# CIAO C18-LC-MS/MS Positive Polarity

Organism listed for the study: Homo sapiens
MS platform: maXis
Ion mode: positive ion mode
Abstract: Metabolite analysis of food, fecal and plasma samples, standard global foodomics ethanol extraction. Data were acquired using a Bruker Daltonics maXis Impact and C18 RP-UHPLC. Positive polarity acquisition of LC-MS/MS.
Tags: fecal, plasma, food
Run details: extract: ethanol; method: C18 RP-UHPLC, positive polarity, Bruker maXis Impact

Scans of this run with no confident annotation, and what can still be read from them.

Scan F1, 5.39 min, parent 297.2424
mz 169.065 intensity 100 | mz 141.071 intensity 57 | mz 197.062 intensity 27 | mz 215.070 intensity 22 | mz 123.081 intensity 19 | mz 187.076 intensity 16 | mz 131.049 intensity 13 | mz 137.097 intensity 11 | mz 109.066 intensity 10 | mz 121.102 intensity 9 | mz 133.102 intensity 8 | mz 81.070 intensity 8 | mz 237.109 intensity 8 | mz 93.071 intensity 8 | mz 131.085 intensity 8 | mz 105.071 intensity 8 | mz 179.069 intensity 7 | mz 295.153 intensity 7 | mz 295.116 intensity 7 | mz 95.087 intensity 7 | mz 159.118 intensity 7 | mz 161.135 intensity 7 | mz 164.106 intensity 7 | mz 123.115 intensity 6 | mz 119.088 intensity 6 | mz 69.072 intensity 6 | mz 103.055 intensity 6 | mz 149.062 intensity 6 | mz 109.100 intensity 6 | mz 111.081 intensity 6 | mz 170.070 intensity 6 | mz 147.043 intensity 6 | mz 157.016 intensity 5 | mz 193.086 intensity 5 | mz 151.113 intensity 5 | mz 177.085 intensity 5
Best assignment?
Ion formula probably C18H33O3+. Much of the strong signal is not assigned to this ion.

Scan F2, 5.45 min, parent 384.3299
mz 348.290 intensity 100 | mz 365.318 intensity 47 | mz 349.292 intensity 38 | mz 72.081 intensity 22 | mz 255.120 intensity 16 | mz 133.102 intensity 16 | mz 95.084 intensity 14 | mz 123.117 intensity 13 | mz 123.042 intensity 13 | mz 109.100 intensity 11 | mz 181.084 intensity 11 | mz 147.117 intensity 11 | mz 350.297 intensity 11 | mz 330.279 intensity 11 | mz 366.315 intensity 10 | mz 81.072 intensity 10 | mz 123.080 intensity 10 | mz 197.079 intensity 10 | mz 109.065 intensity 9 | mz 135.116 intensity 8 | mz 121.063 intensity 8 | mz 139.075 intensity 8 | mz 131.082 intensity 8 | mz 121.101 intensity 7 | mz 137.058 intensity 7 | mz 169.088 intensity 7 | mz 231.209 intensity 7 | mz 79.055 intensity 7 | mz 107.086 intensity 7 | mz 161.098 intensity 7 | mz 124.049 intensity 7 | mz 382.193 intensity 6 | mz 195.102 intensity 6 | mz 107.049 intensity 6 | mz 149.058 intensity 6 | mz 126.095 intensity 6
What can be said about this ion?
Small ions: 147.117 C11H15+, 133.102 C10H13+, 131.082 C5H11N2O2+, 123.117 C9H15+, 121.101 C9H13+, 107.086 C8H11+, 72.081 C4H10N+.

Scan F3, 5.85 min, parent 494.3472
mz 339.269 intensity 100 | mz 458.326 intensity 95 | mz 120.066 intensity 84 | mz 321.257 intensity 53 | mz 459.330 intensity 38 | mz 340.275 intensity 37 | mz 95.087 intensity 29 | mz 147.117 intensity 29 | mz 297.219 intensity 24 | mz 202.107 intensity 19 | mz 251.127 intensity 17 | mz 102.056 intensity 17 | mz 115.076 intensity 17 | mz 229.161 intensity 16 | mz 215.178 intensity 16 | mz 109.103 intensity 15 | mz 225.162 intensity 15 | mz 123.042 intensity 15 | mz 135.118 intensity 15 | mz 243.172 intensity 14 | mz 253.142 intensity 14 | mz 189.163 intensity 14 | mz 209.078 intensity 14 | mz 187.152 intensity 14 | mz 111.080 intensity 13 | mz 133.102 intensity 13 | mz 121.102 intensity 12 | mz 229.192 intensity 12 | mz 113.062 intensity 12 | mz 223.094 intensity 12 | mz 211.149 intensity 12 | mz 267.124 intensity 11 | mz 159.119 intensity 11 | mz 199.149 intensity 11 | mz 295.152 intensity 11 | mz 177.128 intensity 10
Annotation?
Neutral losses: 2 H2O to 458.326. Small ions: 147.117 C11H15+, 135.118 C10H15+, 133.102 C10H13+, 121.102 C9H13+, 120.066 C4H10NO3+, 102.056 C4H8NO2+. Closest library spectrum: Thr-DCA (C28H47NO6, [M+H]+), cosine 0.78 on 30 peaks; too weak to name it.

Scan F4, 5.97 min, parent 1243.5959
mz 325.113 intensity 100 <C12H21O10+> | mz 163.060 intensity 95 <C6H11O5+> | mz 433.331 intensity 63 <C27H45O4+> | mz 595.384 intensity 55 | mz 145.050 intensity 48 <C6H9O4+> | mz 415.324 intensity 39 | mz 596.383 intensity 21 | mz 289.217 intensity 16 <C19H29O2+> | mz 434.335 intensity 16 | mz 451.275 intensity 13 | mz 416.322 intensity 13 | mz 127.040 intensity 9 <C6H7O3+> | mz 91.041 intensity 9 | mz 326.116 intensity 9 | mz 289.098 intensity 8 | mz 146.053 intensity 4 | mz 271.209 intensity 4 | mz 327.124 intensity 4 | mz 97.063 intensity 3 | mz 209.083 intensity 3 | mz 443.237 intensity 3 | mz 487.157 intensity 3 | mz 622.030 intensity 3 | mz 113.061 intensity 3
Best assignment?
[M+H]+ of C57H94O29; a weak lead is CC1CCC2(OC1)OC1CC3C4CCC5CC(OC6OC(CO)C(O)C(OC7OC(CO)C(OC8OC(CO)C(O)C(OC9OC(CO)C(O)C(O)C9O)C8OC8OC(CO)C(O)C(O)C8O)C(O)C7O)C6O)C(O)CC5(C)C4CCC3(C)C1C2C or something close to it. Likely class: Steroids and steroid derivatives.
Possible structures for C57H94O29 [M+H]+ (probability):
- CC1=C(CCC(C)COC2OC(CO)C(O)C(O)C2O)OC2CC3C4CCC5CC(OC6OC(CO)C(OC7OC(CO)C(O)C(OC8OC(CO)C(O)C(O)C8O)C7OC7OC(CO)C(O)C(O)C7O)C(O)C6O)C(O)CC5(C)C4CCC3(C)C12, p=0.07
- CC1CCC2(OC1)OC1CC3C4CCC5CC(OC6OC(CO)C(O)C(OC7OC(CO)C(OC8OC(CO)C(O)C(OC9OC(CO)C(O)C(O)C9O)C8OC8OC(CO)C(O)C(O)C8O)C(O)C7O)C6O)C(O)CC5(C)C4CCC3(C)C1C2C, p=0.06
- CC1CCC2(OC1)OC1CC3C4CCC5CC(OC6OC(CO)C(OC7OC(CO)C(O)C(OC8OC(CO)C(O)C(OC9OC(CO)C(O)C(O)C9O)C8O)C7OC7OC(CO)C(O)C(O)C7O)C(O)C6O)C(O)CC5(C)C4CCC3(C)C1C2C, p=0.03
- something else, p=0.84

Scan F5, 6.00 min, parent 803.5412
mz 413.268 intensity 100 | mz 414.274 intensity 27 | mz 181.083 intensity 21 <C8H14NaO3+> | mz 197.080 intensity 18 | mz 123.040 intensity 15 | mz 209.081 intensity 15 | mz 415.195 intensity 13 | mz 123.081 intensity 13 | mz 223.095 intensity 13 <C10H16NaO4+> | mz 195.100 intensity 12 <C9H16NaO3+> | mz 255.120 intensity 11 | mz 137.057 intensity 10 | mz 237.110 intensity 10 <C11H18NaO4+> | mz 369.190 intensity 9 <C17H30NaO7+> | mz 411.190 intensity 9 | mz 311.147 intensity 9 <C14H24NaO6+> | mz 211.097 intensity 8 <C11H15O4+> | mz 283.117 intensity 8 | mz 281.137 intensity 8 <C13H22NaO5+> | mz 381.185 intensity 7 | mz 365.198 intensity 7 <C20H29O6+> | mz 387.199 intensity 7 <C17H32NaO8+> | mz 373.271 intensity 7 <C22H38NaO3+> | mz 341.156 intensity 7 <C24H21O2+> | mz 139.008 intensity 6 | mz 425.210 intensity 6 | mz 801.411 intensity 6 | mz 179.073 intensity 6 | mz 367.169 intensity 6 | mz 137.097 intensity 6 <C9H13O+> | mz 325.162 intensity 6 <C15H26NaO6+> | mz 443.236 intensity 6 | mz 267.119 intensity 6 <C21H15+> | mz 169.089 intensity 6 | mz 329.159 intensity 6 | mz 269.141 intensity 6
Best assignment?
Ion formula probably C48H76NaO8+. This scan alone may not settle the call.

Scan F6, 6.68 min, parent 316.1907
mz 135.044 intensity 100 <C8H7O2+> | mz 95.086 intensity 15 <C7H11+> | mz 112.074 intensity 13 | mz 86.096 intensity 12 <C5H12N+> | mz 123.083 intensity 11 | mz 149.059 intensity 11 | mz 109.066 intensity 10 <C7H9O+> | mz 168.138 intensity 9 | mz 169.086 intensity 9 <C9H13O3+> | mz 81.072 intensity 9 | mz 316.188 intensity 9 | mz 111.045 intensity 8 | mz 97.065 intensity 8 <C6H9O+> | mz 123.118 intensity 8 <C9H15+> | mz 139.008 intensity 7 | mz 194.152 intensity 7 | mz 107.085 intensity 7 <C8H11+> | mz 121.104 intensity 6 | mz 231.105 intensity 6 | mz 163.076 intensity 6 <C10H11O2+> | mz 259.130 intensity 6 | mz 99.082 intensity 6 | mz 119.085 intensity 6 <C9H11+> | mz 99.044 intensity 6 <C5H7O2+> | mz 133.102 intensity 6 <C10H13+> | mz 159.117 intensity 6 <C12H15+> | mz 213.083 intensity 5 | mz 93.069 intensity 5 <C7H9+> | mz 137.096 intensity 5 <C9H13O+> | mz 79.055 intensity 5 <C6H7+> | mz 145.101 intensity 5 <C11H13+> | mz 217.054 intensity 5 | mz 205.123 intensity 5 <C13H17O2+> | mz 149.102 intensity 5 | mz 101.064 intensity 4 | mz 187.075 intensity 4 <C12H11O2+>
Best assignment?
Likely formula C19H25NO3 ([M+H]+, ion C19H26NO3+).
Possible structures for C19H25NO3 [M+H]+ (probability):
- piperettine, O=C(CCCCC=Cc1ccc2c(c1)OCO2)N1CCCCC1, p=0.10
- something else, p=0.90

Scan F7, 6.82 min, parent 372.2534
mz 123.044 intensity 100 | mz 372.254 intensity 51 <precursor> | mz 137.023 intensity 22 <C7H5O3+> | mz 161.062 intensity 19 | mz 149.061 intensity 19 <C9H9O2+> | mz 131.049 intensity 19 <C9H7O+> | mz 95.087 intensity 16 | mz 133.102 intensity 15 <C10H13+> | mz 163.076 intensity 15 <C10H11O2+> | mz 123.081 intensity 15 | mz 103.055 intensity 14 <C8H7+> | mz 93.070 intensity 12 <C7H9+> | mz 121.102 intensity 12 <C9H13+> | mz 107.085 intensity 11 <C8H11+> | mz 97.065 intensity 11 <C6H9O+> | mz 149.132 intensity 11 | mz 175.074 intensity 9 | mz 135.117 intensity 9 <C10H15+> | mz 177.127 intensity 9 <C12H17O+> | mz 119.085 intensity 8 <C9H11+> | mz 145.102 intensity 8 <C11H13+> | mz 124.046 intensity 8 | mz 203.105 intensity 8 | mz 109.101 intensity 7 <C8H13+> | mz 139.006 intensity 7 | mz 175.148 intensity 7 <C13H19+> | mz 81.072 intensity 6 | mz 161.132 intensity 6 <C12H17+> | mz 113.062 intensity 6 | mz 250.218 intensity 6 <C16H28NO+> | mz 175.110 intensity 6 | mz 197.080 intensity 6 | mz 147.118 intensity 6 <C11H15+> | mz 107.049 intensity 6 <C7H7O+> | mz 169.088 intensity 6 | mz 181.086 intensity 6 <C10H13O3+>
Best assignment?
Ion formula probably C23H34NO3+.

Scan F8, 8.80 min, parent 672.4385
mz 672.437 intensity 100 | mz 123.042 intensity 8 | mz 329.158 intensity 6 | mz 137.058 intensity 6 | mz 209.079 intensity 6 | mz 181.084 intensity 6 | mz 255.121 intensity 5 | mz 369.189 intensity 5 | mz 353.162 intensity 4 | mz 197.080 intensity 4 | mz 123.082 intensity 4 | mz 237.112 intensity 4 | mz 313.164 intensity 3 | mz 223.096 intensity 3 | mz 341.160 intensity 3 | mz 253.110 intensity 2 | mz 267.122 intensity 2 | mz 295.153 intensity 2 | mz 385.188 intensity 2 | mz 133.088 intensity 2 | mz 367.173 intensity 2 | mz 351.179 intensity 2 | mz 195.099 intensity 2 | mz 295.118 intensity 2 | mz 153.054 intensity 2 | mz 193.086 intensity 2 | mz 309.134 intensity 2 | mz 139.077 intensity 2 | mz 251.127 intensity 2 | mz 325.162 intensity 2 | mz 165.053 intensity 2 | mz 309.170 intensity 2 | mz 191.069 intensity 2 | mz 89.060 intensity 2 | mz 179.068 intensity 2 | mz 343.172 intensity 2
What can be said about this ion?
Small ions: 89.060 C4H9O2+. Commonly read as 89.060 (polyethylene glycol unit), though other structures fit.

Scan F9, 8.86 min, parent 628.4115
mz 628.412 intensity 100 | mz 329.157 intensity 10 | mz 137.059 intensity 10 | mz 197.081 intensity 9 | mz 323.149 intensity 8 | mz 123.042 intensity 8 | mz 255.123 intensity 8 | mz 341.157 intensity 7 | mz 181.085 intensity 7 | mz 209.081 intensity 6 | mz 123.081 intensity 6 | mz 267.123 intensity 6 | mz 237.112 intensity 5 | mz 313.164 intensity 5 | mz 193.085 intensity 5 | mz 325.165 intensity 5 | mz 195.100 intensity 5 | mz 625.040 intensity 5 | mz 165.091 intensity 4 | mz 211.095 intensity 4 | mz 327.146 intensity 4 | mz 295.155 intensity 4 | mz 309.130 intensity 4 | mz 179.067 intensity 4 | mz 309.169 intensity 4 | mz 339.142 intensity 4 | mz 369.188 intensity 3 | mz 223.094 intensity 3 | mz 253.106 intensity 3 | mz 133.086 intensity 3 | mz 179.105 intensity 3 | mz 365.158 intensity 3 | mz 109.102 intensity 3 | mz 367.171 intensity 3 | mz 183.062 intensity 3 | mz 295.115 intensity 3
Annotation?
Small ions: 133.086 C6H13O3+, 109.102 C8H13+. Commonly read as 133.086 (polyethylene glycol unit), though other structures fit.

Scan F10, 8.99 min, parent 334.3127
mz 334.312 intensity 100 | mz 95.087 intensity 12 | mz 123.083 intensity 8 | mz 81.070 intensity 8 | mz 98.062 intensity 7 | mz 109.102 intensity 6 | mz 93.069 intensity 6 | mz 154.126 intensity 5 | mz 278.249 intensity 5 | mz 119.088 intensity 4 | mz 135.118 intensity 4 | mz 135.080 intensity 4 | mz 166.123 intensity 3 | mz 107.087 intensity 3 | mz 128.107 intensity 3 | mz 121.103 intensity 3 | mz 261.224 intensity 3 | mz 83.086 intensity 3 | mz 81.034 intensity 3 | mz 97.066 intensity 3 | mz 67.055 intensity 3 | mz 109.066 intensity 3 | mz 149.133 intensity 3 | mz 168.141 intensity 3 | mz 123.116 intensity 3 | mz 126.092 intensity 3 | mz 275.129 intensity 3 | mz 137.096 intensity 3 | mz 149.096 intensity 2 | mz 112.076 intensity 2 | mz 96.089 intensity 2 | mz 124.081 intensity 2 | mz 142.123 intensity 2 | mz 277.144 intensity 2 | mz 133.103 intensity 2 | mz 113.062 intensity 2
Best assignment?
Ion formula probably C22H40NO+. This scan alone may not settle the call.

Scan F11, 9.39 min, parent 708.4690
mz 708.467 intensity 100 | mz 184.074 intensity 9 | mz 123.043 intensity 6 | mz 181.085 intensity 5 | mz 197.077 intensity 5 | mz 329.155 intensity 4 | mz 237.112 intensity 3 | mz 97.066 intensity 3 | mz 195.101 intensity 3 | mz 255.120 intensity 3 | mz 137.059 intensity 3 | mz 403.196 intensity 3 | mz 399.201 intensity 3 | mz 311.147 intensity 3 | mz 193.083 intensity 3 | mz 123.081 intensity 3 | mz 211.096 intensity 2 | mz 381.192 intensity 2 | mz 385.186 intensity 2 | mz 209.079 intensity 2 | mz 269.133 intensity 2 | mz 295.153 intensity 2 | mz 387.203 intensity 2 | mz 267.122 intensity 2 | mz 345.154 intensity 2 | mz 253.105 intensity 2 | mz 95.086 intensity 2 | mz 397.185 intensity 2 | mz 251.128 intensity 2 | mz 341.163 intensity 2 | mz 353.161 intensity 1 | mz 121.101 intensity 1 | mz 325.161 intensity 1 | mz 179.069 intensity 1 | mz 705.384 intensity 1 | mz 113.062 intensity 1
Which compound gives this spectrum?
Small ions: 121.101 C9H13+, 95.086 C7H11+.

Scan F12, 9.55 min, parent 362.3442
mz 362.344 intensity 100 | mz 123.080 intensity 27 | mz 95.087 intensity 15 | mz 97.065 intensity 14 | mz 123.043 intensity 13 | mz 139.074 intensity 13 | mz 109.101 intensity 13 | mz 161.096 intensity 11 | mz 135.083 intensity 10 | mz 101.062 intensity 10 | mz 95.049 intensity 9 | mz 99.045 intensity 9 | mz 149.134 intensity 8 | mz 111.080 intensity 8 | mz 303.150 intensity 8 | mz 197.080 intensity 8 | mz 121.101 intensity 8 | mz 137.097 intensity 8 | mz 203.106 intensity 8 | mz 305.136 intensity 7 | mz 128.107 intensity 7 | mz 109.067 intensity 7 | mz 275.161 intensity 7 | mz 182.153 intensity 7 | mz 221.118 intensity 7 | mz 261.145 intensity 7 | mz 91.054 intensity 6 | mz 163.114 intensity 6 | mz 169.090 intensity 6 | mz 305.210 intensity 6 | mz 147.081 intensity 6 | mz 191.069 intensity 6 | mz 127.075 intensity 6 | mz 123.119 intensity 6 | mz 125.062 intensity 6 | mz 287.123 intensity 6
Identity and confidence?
Small ions: 137.097 C9H13O+, 121.101 C9H13+, 109.101 C8H13+, 91.054 C7H7+. Commonly read as 91.054 (benzyl or tropylium), though other structures fit.

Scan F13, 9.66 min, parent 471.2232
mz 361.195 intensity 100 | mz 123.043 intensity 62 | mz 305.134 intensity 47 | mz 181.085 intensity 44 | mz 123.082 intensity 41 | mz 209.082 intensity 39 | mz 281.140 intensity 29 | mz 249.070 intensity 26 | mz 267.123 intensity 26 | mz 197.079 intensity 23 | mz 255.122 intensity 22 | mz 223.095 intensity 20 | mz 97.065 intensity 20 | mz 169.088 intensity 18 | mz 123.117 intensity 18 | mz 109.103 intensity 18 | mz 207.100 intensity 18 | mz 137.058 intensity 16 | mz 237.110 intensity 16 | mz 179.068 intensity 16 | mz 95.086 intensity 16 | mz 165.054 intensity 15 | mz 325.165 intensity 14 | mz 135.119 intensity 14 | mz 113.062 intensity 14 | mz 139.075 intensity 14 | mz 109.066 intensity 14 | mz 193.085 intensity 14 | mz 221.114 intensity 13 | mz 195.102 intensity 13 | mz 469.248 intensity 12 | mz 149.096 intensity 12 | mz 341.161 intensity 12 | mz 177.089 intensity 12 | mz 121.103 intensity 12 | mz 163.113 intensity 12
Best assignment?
Neutral losses: C6H10O4 to 325.165. Small ions: 163.113 C11H15O+, 149.096 C10H13O+, 123.117 C9H15+, 97.065 C6H9O+, 95.086 C7H11+.

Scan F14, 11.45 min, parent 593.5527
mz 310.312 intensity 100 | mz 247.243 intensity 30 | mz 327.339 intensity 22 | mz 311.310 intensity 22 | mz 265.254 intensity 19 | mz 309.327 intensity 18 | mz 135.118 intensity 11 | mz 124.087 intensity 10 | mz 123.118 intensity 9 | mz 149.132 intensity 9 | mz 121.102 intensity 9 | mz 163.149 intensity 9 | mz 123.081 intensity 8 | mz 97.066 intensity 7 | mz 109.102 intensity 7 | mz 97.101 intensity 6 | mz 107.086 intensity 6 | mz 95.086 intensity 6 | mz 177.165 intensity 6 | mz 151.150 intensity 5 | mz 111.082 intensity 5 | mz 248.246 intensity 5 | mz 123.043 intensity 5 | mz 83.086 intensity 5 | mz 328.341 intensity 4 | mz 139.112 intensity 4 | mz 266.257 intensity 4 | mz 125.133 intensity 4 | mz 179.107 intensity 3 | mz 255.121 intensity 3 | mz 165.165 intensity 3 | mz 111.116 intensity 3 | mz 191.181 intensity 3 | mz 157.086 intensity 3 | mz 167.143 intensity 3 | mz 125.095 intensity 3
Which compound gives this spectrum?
Small ions: 163.149 C12H19+, 149.132 C11H17+, 135.118 C10H15+, 124.087 C6H10N3+, 123.118 C9H15+, 109.102 C8H13+, 107.086 C8H11+, 97.101 C7H13+, 97.066 C6H9O+, 95.086 C7H11+.

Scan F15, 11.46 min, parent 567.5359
mz 247.243 intensity 100 <C18H31+> | mz 282.281 intensity 70 | mz 310.313 intensity 58 | mz 311.295 intensity 58 <C20H39O2+> | mz 265.253 intensity 56 <C18H33O+> | mz 124.087 intensity 52 | mz 135.118 intensity 39 <C10H15+> | mz 149.134 intensity 39 <C11H17+> | mz 123.082 intensity 38 | mz 109.102 intensity 33 <C8H13+> | mz 123.043 intensity 30 | mz 97.067 intensity 30 | mz 137.060 intensity 28 | mz 137.097 intensity 27 <C9H13O+> | mz 139.112 intensity 25 <C9H15O+> | mz 95.086 intensity 24 <C7H11+> | mz 123.117 intensity 22 <C9H15+> | mz 197.077 intensity 22 | mz 121.102 intensity 22 <C9H13+> | mz 181.084 intensity 21 | mz 323.150 intensity 21 | mz 101.061 intensity 21 <C5H9O2+> | mz 299.306 intensity 20 | mz 153.128 intensity 19 <C10H17O+> | mz 283.287 intensity 19 | mz 307.154 intensity 19 | mz 329.158 intensity 19 | mz 209.082 intensity 19 | mz 125.096 intensity 18 <C8H13O+> | mz 266.258 intensity 18 | mz 93.071 intensity 18 | mz 163.149 intensity 17 <C12H19+> | mz 111.082 intensity 17 | mz 223.095 intensity 16 | mz 248.247 intensity 16 | mz 181.159 intensity 16 <C12H21O+>
What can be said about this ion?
Ion formula probably C36H71O4+. Likely class: Fatty Acyls.
